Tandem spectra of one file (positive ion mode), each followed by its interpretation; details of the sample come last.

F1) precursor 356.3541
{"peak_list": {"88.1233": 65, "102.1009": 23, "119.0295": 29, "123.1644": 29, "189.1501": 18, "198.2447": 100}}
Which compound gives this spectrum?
Composition C22H46NO2+; not identified further. Elutes at 1676 s.

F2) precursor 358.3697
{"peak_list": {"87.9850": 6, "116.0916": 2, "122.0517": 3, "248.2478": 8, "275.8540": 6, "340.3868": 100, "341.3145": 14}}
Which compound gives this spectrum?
Best ion formula, uncertain: C22H48NO2+. Elutes at 1677 s.

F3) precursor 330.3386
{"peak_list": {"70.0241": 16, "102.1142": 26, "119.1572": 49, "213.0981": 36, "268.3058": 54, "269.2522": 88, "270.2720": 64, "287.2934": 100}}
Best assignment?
Best ion formula, uncertain: C20H44NO2+. Some main peaks are unassigned, so the spectrum may be mixed. Elutes at 1680 s.

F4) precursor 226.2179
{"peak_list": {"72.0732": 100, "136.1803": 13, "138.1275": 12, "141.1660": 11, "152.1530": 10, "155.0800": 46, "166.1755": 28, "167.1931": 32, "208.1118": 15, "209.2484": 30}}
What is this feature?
Best ion formula, uncertain: C14H28NO+. This scan alone may not settle the call. Some main peaks are unassigned, so the spectrum may be mixed. Elutes at 1681 s.

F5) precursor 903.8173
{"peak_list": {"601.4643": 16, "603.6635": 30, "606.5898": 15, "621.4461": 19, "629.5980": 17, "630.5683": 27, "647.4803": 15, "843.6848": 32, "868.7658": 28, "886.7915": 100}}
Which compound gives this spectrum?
Best ion formula, uncertain: C56H107N2O6+. This ion alone may not settle the call. Elutes at 1682 s.

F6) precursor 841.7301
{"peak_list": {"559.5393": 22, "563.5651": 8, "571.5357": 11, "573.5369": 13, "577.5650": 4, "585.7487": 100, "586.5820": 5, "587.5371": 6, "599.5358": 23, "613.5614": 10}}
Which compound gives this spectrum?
Composition C52H98NaO6+; not identified further. This scan alone may not settle the call. Some main peaks are unassigned, so the spectrum may be mixed. Elutes at 1683 s.

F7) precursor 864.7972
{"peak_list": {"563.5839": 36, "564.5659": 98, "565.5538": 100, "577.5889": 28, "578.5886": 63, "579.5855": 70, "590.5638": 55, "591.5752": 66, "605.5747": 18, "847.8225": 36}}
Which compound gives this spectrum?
Best ion formula, uncertain: C54H104NO6+. The selected precursor is its M+2 isotope peak. Elutes at 1683 s.

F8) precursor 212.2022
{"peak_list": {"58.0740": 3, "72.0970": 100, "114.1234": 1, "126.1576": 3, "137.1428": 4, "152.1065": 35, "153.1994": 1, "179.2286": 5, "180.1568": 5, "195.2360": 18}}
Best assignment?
Best ion formula, uncertain: C13H26NO+. Some main peaks are unassigned, so the spectrum may be mixed. Elutes at 1687 s.

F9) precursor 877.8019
{"peak_list": {"576.7411": 13, "577.5760": 55, "578.5530": [100, "C37H72NO3+"], "590.5309": [15, "C38H70O4+•"], "592.6345": 12, "603.6621": 28, "604.6062": [40, "C40H78NO2+"], "606.6085": 11, "860.2170": 7, "860.8833": 20}}
Annotation?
Best ion formula, uncertain: C54H105N2O6+. This scan alone may not settle the call. Confidence 0.72. Elutes at 1687 s.

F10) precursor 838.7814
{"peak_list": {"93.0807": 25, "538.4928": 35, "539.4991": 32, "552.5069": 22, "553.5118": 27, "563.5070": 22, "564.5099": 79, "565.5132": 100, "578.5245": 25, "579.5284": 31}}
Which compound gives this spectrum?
Best ion formula, uncertain: C52H102NO6+. The selected precursor is its M+2 isotope peak. Elutes at 1687 s.

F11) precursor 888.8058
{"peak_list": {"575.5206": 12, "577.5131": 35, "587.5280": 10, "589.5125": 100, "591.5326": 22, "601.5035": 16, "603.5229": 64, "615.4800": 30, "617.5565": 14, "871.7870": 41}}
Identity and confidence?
Composition C56H106NO6+; not identified further. Elutes at 1689 s.

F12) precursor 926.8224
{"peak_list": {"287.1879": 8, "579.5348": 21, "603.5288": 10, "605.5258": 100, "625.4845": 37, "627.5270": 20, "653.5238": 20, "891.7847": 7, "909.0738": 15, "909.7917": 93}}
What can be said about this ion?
Best ion formula, uncertain: C59H108NO6+. Some main peaks are unassigned, so the spectrum may be mixed. Elutes at 1691 s.

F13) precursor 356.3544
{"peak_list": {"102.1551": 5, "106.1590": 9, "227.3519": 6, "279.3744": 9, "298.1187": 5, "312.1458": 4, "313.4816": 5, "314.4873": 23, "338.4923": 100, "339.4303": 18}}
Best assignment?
Composition C22H46NO2+; not identified further. This scan alone may not settle the call. Some main peaks are unassigned, so the spectrum may be mixed. Elutes at 1693 s.

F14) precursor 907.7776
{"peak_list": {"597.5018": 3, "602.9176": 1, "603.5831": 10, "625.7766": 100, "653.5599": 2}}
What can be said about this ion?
Composition C57H104NaO6+; not identified further. This scan alone may not settle the call. Elutes at 1694 s.

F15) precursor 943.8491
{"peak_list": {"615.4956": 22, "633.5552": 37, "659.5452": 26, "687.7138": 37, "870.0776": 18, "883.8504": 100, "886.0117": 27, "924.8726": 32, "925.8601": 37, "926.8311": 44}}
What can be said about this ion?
Best ion formula, uncertain: C59H111N2O6+. This ion alone may not settle the call. Elutes at 1695 s.

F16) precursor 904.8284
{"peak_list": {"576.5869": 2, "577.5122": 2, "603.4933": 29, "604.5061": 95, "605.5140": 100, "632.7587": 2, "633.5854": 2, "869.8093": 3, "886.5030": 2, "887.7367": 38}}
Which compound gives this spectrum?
Composition C57H108NO6+; not identified further. The selected precursor is its M+2 isotope peak. Elutes at 1697 s.

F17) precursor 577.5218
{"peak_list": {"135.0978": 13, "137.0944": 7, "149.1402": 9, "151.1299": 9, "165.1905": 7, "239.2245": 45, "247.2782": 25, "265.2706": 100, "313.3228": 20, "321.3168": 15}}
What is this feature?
Composition C37H69O4+; not identified further. This scan alone may not settle the call. Some main peaks are unassigned, so the spectrum may be mixed. Elutes at 1699 s.

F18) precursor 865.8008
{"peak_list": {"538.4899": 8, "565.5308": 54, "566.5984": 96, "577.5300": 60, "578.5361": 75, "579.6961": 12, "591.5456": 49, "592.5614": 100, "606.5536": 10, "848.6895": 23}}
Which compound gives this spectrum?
Best ion formula, uncertain: C53H105N2O6+. This scan alone may not settle the call. Elutes at 1700 s.

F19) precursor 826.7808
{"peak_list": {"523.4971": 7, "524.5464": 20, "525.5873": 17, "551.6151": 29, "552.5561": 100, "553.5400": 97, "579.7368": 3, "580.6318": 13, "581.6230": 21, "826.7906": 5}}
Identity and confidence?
Best ion formula, uncertain: C51H102NO6+. The selected precursor is its M+2 isotope peak. Elutes at 1701 s.

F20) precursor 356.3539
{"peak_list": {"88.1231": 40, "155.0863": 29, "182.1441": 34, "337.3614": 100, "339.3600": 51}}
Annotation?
Best ion formula, uncertain: C22H46NO2+. Elutes at 1701 s.

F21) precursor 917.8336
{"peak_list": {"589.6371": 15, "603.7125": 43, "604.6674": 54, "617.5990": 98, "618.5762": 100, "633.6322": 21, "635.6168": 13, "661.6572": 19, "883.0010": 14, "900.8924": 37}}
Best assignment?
Best ion formula, uncertain: C57H109N2O6+. This ion alone may not settle the call. Elutes at 1703 s.

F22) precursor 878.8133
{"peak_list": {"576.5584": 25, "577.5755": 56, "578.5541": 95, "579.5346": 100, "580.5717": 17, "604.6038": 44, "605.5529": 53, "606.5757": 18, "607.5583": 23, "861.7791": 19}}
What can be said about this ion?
Best ion formula, uncertain: C55H106NO6+. The selected precursor is its M+2 isotope peak. Elutes at 1704 s.

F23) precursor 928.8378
{"peak_list": {"577.5630": [12, "C41H71N+•"], "603.5993": 24, "605.6061": [42, "C44H77+"], "627.5952": [45, "C39H79O5+"], "629.6001": 67, "631.6160": 11, "655.6078": [16, "C44H79O3+"], "893.8515": 22, "911.2775": 21, "911.9005": 100}}
Annotation?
Best ion formula, uncertain: C59H110NO6+. Likely class: Glycerolipids. Confidence 0.84. Elutes at 1706 s.

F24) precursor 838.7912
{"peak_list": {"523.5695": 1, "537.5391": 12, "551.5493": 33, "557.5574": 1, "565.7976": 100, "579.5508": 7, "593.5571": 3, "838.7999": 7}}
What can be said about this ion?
Composition C52H104NO6+; not identified further. Some main peaks are unassigned, so the spectrum may be mixed. Elutes at 1709 s.

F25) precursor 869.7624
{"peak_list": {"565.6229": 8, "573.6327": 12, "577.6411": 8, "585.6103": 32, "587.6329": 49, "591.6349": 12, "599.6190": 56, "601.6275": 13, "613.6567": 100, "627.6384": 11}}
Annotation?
Composition C54H102NaO6+; not identified further. This scan alone may not settle the call. Elutes at 1710 s.

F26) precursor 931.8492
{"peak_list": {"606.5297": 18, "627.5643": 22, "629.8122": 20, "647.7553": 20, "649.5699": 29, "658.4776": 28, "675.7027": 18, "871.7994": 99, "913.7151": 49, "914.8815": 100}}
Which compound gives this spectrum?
Composition C58H111N2O6+; not identified further. This ion alone may not settle the call. Elutes at 1711 s.

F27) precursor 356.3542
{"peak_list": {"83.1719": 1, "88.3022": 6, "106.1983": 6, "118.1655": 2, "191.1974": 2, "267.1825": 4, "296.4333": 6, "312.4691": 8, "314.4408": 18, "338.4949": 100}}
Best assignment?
Best ion formula, uncertain: C22H46NO2+. This scan alone may not settle the call. Some main peaks are unassigned, so the spectrum may be mixed. Elutes at 1712 s.

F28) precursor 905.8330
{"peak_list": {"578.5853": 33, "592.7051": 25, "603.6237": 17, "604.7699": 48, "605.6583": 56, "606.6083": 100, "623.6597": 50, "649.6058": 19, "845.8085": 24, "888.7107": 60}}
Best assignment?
Best ion formula, uncertain: C56H109N2O6+. This ion alone may not settle the call. Elutes at 1713 s.

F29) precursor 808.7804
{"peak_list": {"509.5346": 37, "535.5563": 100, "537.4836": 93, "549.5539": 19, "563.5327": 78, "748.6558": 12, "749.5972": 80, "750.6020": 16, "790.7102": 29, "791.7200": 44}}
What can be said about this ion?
Best ion formula, uncertain: C51H102NO5+. This scan alone may not settle the call. Elutes at 1714 s.

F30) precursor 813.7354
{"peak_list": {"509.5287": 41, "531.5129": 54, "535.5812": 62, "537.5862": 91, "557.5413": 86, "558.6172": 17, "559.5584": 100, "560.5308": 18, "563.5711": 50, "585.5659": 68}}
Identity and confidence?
Best ion formula, uncertain: C51H98NaO5+. This ion alone may not settle the call. Elutes at 1715 s.

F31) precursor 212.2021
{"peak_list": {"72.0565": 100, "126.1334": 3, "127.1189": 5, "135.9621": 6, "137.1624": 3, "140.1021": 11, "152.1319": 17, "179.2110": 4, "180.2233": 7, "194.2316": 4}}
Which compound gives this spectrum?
Best ion formula, uncertain: C13H26NO+. This scan alone may not settle the call. Confidence 0.86. Elutes at 1716 s.

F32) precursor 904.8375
{"peak_list": {"549.5973": 3, "577.6058": 53, "603.5677": 32, "605.5901": [100, "C40H77O3+"], "606.3244": 2, "631.6064": [39, "C42H79O3+"], "632.2704": 2, "633.6325": 2, "659.5858": 2, "887.7817": 26}}
What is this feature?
Likely formula C57H106O6 ([M+NH4]+, ion C57H110NO6+). Confidence 0.80. Elutes at 1718 s.

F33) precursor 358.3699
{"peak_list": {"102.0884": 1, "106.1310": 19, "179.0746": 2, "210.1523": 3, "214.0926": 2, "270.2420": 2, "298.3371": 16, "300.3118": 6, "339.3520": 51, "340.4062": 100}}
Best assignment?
Best ion formula, uncertain: C22H48NO2+. Elutes at 1720 s.

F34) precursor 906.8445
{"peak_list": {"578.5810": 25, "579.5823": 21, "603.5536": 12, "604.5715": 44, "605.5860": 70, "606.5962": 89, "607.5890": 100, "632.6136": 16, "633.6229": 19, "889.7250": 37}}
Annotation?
Composition C57H110NO6+; not identified further. The selected precursor is its M+2 isotope peak. Elutes at 1722 s.

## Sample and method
Organism or sample type: Homo sapiens
Mass spectrometer: LTQ Orbitrap Velos
Study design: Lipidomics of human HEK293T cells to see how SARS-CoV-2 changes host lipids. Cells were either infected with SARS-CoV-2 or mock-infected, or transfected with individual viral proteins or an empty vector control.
Material: cells
Time: 48 h
Treatment: viral protein E plasmid
Strain: HEK293T
Data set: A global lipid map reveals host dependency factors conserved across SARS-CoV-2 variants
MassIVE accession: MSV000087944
